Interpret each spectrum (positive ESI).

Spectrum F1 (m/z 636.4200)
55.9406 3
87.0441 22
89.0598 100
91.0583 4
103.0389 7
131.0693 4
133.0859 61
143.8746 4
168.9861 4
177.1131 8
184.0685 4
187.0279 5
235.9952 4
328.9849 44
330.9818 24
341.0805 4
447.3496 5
C28H62NO14+; most likely C28H58O14 as [M+NH4]+. No structure assigned. Class: Organooxygen compounds. Retention 2.1 min.
Candidates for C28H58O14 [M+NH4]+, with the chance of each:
CCOCCOCCOCCOCCOCCOCCOCCOCCOCCOCCOCCOCCOCCO 0.19
OCCOCCOCCOCCOCCOCCOCCCCOCCOCCOCCOCCOCCOCCO (in silico) 0.13
not listed 0.68
Assigned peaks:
87.0441 C4H7O2+
89.0598 C4H9O2+
103.0389 C4H7O3+
133.0859 C6H13O3+
177.1131 C8H17O4+

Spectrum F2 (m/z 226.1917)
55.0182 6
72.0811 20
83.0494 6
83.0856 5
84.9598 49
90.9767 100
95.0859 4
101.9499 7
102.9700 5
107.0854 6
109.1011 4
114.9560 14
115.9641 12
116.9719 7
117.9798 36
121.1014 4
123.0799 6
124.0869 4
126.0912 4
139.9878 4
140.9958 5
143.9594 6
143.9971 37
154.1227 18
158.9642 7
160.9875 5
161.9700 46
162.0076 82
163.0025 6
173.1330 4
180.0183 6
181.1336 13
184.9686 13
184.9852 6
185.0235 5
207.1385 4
Mass differences fit C2H7N to 181.1336. By mass alone: 107.0854 C8H11+, 83.0856 C6H11+, 83.0494 C5H7O+, 72.0811 C4H10N+, 55.0182 C3H3O+. No confident formula. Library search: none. Retention 2.3 min.

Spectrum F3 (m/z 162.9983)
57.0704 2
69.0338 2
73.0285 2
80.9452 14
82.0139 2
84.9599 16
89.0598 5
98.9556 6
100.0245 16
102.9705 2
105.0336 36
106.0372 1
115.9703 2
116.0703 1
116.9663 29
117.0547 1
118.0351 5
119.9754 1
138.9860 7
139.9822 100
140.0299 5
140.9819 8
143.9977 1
Likely inorganic or metal-containing ion. Retention 2.3 min.

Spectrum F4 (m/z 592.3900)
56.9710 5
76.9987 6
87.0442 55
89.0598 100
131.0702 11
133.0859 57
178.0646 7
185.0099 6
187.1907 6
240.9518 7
C26H58NO13+; most likely C26H54O13 as [M+NH4]+. No structure assigned. Class: Organooxygen compounds. Retention 2.3 min.
Candidates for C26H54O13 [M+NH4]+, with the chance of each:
CCOCCOCCOCCOCCOCCOCCOCCOCCOCCOCCOCCOCCO 0.16
OCCOCCOCCOCCOCCOCCCCOCCOCCOCCOCCOCCOCCO 0.09
not listed 0.75
Assigned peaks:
87.0442 C4H7O2+
89.0598 C4H9O2+
131.0702 C6H11O3+
133.0859 C6H13O3+
178.0646 C13H8N+

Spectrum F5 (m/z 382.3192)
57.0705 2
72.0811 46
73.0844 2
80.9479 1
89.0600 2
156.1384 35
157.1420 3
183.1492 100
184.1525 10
Ion formula probably C20H40N5O2+. This ion alone may not settle the call. Retention 2.5 min.
Assigned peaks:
72.0811 C4H10N+
156.1384 C9H18NO+
183.1492 C10H19N2O+ loss of C10H21N3O

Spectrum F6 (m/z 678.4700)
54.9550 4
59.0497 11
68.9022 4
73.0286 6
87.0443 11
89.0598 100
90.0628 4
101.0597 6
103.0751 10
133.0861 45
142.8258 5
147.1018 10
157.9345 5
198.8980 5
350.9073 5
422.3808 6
By mass alone: 89.0598 C4H9O2+, 87.0443 C4H7O2+, 73.0286 C3H5O2+, 59.0497 C3H7O+. No confident formula. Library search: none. Retention 2.7 min.

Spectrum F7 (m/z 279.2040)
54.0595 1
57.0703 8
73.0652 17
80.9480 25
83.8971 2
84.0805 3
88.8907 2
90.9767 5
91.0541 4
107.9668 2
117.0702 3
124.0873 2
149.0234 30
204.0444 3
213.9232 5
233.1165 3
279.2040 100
By mass alone: 84.0805 C5H10N+, 73.0652 C4H9O+, 57.0703 C4H9+. No confident formula. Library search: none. Retention 2.8 min.

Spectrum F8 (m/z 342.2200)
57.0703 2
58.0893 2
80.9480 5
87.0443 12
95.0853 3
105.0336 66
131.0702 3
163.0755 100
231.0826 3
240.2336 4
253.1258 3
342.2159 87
By mass alone: 87.0443 C4H7O2+. Ranked ion formulas (unconfirmed): C17H32N3O2S+ 0.21. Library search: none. Retention 3.6 min.

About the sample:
Mass spectrometer: Q Exactive
Study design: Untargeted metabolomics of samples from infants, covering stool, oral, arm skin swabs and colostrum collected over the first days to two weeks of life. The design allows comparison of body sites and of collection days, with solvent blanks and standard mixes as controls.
Run type: blank
Method: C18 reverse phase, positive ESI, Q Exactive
Keywords: SEED, untargeted metabolomics, fecal
